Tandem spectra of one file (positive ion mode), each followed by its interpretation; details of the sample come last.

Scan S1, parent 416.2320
strong (>30%): 159.0664 [C7H11O4+] 216.1230 [C10H18NO4+]
medium (5-30%): 99.0427 [C5H7O2+] 102.0914 [C5H12NO+] 115.0448 123.1189 145.0491 [C6H9O4+] 160.0670 161.1668 175.0126 176.0859 202.1078 [C9H16NO4+] 217.1251 217.1472 218.1395 [C10H20NO4+] 218.1880 [C15H24N+] 219.1062 229.0684 [C10H13O6+] 240.0717 [C7H14NO8+] 293.1725 [C17H25O4+] 302.1411 [C17H20NO4+] 416.2345
Annotation: Ion C20H34NO8+, likely [M+H]+ of C20H33NO8; structure open. This scan alone may not settle the call. Eluted at 3.1 min.
Possible structures for C20H33NO8 [M+H]+ (probability): COC(=O)CCC(=O)OCCN1C(C)(C)CC(OC(=O)CCC(=O)O)CC1(C)C (in silico), p=0.14; none of these, p=0.86

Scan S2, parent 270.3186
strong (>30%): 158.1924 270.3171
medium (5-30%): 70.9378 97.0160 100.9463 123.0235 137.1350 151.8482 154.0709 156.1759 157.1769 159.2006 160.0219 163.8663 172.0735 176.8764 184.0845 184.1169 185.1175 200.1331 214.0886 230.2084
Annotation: Tentative composition C18H40N+. This scan alone may not settle the call. Eluted at 5.2 min.

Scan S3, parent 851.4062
strong (>30%): 437.1960 438.1960 439.2035 807.9957
medium (5-30%): 130.9941 [C2H4NaO5+] 173.9847 175.9856 184.9579 [C2HO10+] 221.9554 233.0771 [C11H14NaO4+] 320.9224 423.1088 437.2548 451.9465 454.1705 458.8183 477.3764 483.9871 543.9666 637.0096 644.0615 697.0264
Annotation: Tentative composition C48H60NaO12+. This scan alone may not settle the call. Eluted at 5.2 min.

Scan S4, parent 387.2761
strong (>30%): 205.1318
medium (5-30%): 69.0546 149.0264 164.9485 171.0127 173.0750 173.1326 [C13H17+] 178.1225 [C11H16NO+] 190.9662 193.0013 193.9992 202.9531 204.8516 205.0168 206.1408 206.9764 207.1339 [C11H20NaO2+] 209.7747 217.0695 [C8H10N4NaO2+] 257.9807 262.9529 378.2596
Annotation: Tentative composition C20H36N4NaO2+. This scan alone may not settle the call. Eluted at 3.5 min.

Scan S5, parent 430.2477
strong (>30%): 115.0415 123.1162 [C9H15+] 159.0657 [C7H11O4+] 216.1223 [C10H18NO4+]
medium (5-30%): 68.0773 97.1338 99.0435 [C5H7O2+] 100.0247 100.0526 101.0224 [C4H5O3+] 102.0907 [C5H12NO+] 117.0493 124.1240 142.1278 152.0348 [C7H6NO3+] 161.0734 163.8334 180.0137 [C4H6NO7+] 183.8606 242.1401 [C12H20NO4+] 270.9128 297.1802
Annotation: Tentatively COC(=O)CCC(=O)OCCN1C(C)(C)CC(OC(=O)CCC(=O)OC)CC1(C)C (C21H35NO8, [M+H]+). This scan alone may not settle the call. Eluted at 3.4 min.
Possible structures for C21H35NO8 [M+H]+ (probability): COC(=O)CCC(=O)OCCN1C(C)(C)CC(OC(=O)CCC(=O)OC)CC1(C)C, p=0.69; none of these, p=0.31

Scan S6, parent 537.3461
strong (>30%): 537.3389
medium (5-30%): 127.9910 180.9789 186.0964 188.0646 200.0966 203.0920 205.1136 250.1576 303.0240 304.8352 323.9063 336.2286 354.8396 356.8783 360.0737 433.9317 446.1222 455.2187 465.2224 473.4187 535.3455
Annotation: Tentative composition C28H50NaO8+. This scan alone may not settle the call. Much of the strong signal is not assigned to this ion. Eluted at 5.9 min.

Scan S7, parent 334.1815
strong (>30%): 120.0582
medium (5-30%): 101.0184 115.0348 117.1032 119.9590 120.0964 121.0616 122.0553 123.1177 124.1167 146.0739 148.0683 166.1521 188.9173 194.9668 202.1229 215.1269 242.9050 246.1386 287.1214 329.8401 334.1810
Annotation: Tentative composition C20H25NNaO2+. Another ion of the same compound would help confirm this. Eluted at 3.2 min.

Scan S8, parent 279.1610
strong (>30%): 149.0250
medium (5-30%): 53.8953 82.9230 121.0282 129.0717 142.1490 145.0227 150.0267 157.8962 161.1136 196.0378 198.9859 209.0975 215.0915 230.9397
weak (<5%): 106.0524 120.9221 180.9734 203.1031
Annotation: Ion C16H23O4+, likely [M+H]+ of C16H22O4; structure open. Much of the strong signal is not assigned to this ion. Eluted at 6.1 min.

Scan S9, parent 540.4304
strong (>30%): 123.1170 [C9H15+] 166.0626 283.2632 [C18H35O2+] 284.2696 340.3196 [C21H42NO2+] 341.3248
medium (5-30%): 108.1078 124.1233 136.0538 181.0875 210.9955 219.9701 265.2911 [C19H37+] 279.1712 [C20H23O+] 301.1303 317.1255 329.1677 332.3312 [C23H42N+] 342.3285 414.8265 423.4156 [C28H55O2+] 436.7469
Annotation: Tentative composition C31H58NO6+. This scan alone may not settle the call. Eluted at 6.1 min.

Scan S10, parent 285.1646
strong (>30%): 147.1175 [C11H15+] 173.0373 [C7H10O3P+]
medium (5-30%): 69.9938 79.8778 91.0556 [C7H7+] 95.0495 97.0053 [CH6O3P+] 105.0702 [C8H9+] 105.1362 117.0709 [C9H9+] 118.0743 132.0916 133.1004 [C10H13+] 148.1190 154.1253 156.0288 161.1062 165.9289 172.0980 175.0759 198.1251 212.1595
Annotation: Ion C15H26O3P+, likely [M+H]+ of C15H25O3P; structure open. Likely class: Benzene and substituted derivatives. This scan alone may not settle the call. Eluted at 5.8 min.

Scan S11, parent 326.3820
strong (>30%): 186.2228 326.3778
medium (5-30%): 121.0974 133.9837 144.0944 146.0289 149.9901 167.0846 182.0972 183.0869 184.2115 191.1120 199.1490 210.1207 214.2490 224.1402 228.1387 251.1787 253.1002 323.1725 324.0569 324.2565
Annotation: Tentative composition C22H48N+. This scan alone may not settle the call. Much of the strong signal is not assigned to this ion. Eluted at 6.1 min.

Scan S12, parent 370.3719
strong (>30%): 100.1125 [C6H14N+] 142.1602 [C9H20N+]
medium (5-30%): 74.9076 76.0071 99.8674 101.1123 126.0640 143.1640 144.9676 156.1156 164.0574 167.1127 181.7936 202.1832 203.1797 [C15H23+] 211.0909 221.0310 231.1272 243.9604 263.1559 335.6848 370.3683 [C23H48NO2+ precursor]
Annotation: Tentative composition C23H48NO2+. This scan alone may not settle the call. Eluted at 6.0 min.

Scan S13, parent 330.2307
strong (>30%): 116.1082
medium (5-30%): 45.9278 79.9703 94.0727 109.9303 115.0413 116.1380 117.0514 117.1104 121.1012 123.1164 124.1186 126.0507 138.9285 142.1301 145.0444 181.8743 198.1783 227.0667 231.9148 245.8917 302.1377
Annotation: Tentative composition C17H32NO5+. This scan alone may not settle the call. Eluted at 3.1 min.

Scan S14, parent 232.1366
strong (>30%): 160.0766 [C10H10NO+] 175.1026 188.0715 [C11H10NO2+]
medium (5-30%): 51.0085 80.9773 105.0709 [C8H9+] 117.0568 121.0759 124.9270 131.0738 132.0614 133.0545 161.0790 171.8491 172.7870 174.0937 176.0912 188.1082 [C12H14NO+] 189.0787 202.0891 203.0974 204.0995 [C12H14NO2+]
Annotation: Tentatively 7-Diethylamino-4-methylcoumarin, CCN(CC)c1ccc2c(C)cc(=O)oc2c1 (C14H17NO2, [M+H]+). Eluted at 5.1 min.
Possible structures for C14H17NO2 [M+H]+ (probability): 7-Diethylamino-4-methylcoumarin, CCN(CC)c1ccc2c(C)cc(=O)oc2c1, p=0.61; 7-(diethylamino)-3-methylchromen-2-one, CCN(CC)c1ccc2cc(C)c(=O)oc2c1, p=0.14; none of these, p=0.25

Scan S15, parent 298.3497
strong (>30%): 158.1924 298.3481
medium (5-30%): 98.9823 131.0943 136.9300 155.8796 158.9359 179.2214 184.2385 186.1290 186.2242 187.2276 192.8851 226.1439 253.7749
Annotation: Tentative composition C20H44N+. This scan alone may not settle the call. Much of the strong signal is not assigned to this ion. Eluted at 5.7 min.

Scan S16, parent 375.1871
strong (>30%): 165.0695 [C13H9+] 166.0774 201.0460
medium (5-30%): 54.0782 77.9876 99.0279 118.0700 126.1335 145.0469 145.9543 151.1306 153.0647 [C7H9N2O2+] 166.1315 167.0810 193.0743 194.0784 200.9281 202.0510 203.0426 226.1350 [C13H21ClN+] 231.9816 373.2069
Annotation: Tentatively Hydroxyzine, OCCOCCN1CCN(C(c2ccccc2)c2ccc(Cl)cc2)CC1 (C21H27ClN2O2, [M+H]+). This scan alone may not settle the call. Eluted at 4.1 min.
Possible structures for C21H27ClN2O2 [M+H]+ (probability): Hydroxyzine, OCCOCCN1CCN(C(c2ccccc2)c2ccc(Cl)cc2)CC1, p=0.64; none of these, p=0.36

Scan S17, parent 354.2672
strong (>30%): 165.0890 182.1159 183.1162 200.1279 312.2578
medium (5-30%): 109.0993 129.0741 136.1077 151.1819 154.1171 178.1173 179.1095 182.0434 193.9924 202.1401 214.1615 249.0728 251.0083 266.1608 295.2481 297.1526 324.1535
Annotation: Tentative composition C20H36NO4+. Much of the strong signal is not assigned to this ion. Eluted at 5.8 min.

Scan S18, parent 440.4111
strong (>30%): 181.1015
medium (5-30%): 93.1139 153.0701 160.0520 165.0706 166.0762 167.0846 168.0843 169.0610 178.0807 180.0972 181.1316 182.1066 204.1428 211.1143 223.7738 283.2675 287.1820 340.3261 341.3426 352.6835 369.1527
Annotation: The ion is C27H54NO3+. This scan alone may not settle the call. Eluted at 6.0 min.

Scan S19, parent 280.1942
strong (>30%): 150.0924 [C9H12NO+] 194.0809 [C10H12NO3+] 195.0878 224.1286 [C12H18NO3+]
medium (5-30%): 108.0812 [C7H10N+] 109.0662 [C7H9O+] 109.0987 110.0625 110.0963 [C7H12N+] 111.0796 [C7H11O+] 119.0886 122.0958 [C8H12N+] 136.0750 [C8H10NO+] 136.1131 [C9H14N+] 151.0984 152.1055 [C9H14NO+] 153.0759 225.1305
weak (<5%): 46.0506 95.0862 [C7H11+] 124.9292 224.1640 [C13H22NO2+]
Annotation: Tentative composition C16H26NO3+. Eluted at 5.8 min.
Possible structures for C16H25NO3 [M+H]+ (probability): Axomadol, COc1cccc(C2(O)CC(O)CCC2CN(C)C)c1, p=0.13; none of these, p=0.87

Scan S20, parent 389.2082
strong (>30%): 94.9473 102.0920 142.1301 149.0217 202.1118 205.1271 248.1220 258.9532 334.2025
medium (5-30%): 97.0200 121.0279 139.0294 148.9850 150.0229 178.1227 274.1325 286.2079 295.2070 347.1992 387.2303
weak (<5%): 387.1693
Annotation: The ion is C21H29N2O5+. This scan alone may not settle the call. Eluted at 3.4 min.

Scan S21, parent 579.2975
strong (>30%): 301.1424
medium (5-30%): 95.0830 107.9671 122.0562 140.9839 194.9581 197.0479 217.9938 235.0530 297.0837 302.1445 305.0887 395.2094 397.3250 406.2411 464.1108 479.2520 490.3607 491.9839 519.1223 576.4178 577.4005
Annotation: Tentative composition C32H44NaO8+. This scan alone may not settle the call. Much of the strong signal is not assigned to this ion. Eluted at 6.1 min.

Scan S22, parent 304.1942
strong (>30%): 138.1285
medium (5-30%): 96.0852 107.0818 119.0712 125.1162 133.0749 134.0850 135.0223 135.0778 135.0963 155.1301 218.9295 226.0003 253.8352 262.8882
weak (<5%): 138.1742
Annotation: Tentative composition C18H26NO3+. This scan alone may not settle the call. Eluted at 3.1 min.

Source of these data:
Mass spectrometer: maXis
Sample metadata: extract: methanol; dose: 10 µM; run type: standard
Dataset: NIH Pharmacologically Active Library
MassIVE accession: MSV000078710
